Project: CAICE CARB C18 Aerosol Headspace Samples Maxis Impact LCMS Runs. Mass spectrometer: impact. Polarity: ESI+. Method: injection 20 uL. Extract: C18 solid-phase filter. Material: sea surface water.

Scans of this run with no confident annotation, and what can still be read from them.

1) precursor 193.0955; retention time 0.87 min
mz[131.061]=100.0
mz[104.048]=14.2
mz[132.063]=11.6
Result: Ion formula probably C10H13N2O2+. A better scan would help confirm this. (p = 0.70).
Peaks: m/z 131.061 C8H7N2+

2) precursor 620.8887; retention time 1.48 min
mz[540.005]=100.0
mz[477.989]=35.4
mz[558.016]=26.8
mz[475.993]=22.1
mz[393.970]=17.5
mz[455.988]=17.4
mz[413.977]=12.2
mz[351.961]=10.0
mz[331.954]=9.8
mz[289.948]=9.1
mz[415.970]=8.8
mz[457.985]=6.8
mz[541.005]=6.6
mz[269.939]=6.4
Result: Reads as inorganic or metal-containing ion. (p = 0.80)

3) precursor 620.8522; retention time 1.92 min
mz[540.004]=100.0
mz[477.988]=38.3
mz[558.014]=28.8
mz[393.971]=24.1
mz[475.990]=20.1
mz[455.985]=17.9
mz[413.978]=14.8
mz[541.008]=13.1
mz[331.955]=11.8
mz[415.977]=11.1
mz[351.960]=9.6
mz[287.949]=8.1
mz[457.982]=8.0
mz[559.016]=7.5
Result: Reads as inorganic or metal-containing ion. (p = 0.80)

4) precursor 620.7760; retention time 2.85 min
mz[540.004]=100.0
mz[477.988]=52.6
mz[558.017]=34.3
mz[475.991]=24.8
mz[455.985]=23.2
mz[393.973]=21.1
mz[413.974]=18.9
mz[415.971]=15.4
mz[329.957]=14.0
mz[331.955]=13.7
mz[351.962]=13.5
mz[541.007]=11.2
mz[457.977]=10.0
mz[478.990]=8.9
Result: Reads as inorganic or metal-containing ion. (p = 0.80)

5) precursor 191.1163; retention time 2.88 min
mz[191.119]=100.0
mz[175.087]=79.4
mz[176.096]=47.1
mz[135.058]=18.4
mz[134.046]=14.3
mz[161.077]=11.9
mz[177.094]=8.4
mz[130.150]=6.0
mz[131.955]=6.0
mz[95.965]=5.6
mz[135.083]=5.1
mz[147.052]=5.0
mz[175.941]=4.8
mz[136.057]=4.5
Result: Ion formula probably C11H15N2O+. (p = 0.60).
Peaks: m/z 175.087 C10H11N2O+; m/z 191.119 C11H15N2O+ precursor

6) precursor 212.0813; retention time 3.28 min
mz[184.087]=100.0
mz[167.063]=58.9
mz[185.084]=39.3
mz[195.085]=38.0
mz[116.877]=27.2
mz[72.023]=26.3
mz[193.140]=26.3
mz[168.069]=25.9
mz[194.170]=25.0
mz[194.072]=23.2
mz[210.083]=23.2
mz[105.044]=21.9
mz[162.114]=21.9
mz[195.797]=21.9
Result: Likely formula C12H9N3O ([M+H]+, ion C12H10N3O+).

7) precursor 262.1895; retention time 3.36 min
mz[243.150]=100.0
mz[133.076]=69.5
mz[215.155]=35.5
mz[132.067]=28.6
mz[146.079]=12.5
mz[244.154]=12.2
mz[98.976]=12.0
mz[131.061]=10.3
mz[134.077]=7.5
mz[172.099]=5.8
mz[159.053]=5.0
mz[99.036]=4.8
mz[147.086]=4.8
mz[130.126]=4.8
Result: Formula candidates: C15H24N3O+ (51% of fragment height). Top candidate: [M+H]+ of C15H23N3O. Assuming C15H24N3O+: fragment formulas: 215.155 C14H19N2+, 133.076 C8H9N2+, 131.061 C8H7N2+.

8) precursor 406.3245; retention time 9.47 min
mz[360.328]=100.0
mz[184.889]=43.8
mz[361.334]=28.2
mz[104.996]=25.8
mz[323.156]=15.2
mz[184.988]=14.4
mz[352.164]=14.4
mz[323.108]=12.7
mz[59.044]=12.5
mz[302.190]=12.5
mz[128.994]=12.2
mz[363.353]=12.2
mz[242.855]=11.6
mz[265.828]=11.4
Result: Ion formula probably C25H44NO3+. A better scan would help confirm this.

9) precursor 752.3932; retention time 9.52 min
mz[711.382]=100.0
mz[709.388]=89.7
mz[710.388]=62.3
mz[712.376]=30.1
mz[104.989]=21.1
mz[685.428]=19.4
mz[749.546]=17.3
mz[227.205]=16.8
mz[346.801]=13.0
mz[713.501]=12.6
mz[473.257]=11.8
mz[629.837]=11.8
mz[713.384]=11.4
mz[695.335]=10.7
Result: Losses from the precursor: C2H2O to 710.388, HNCO to 709.388.
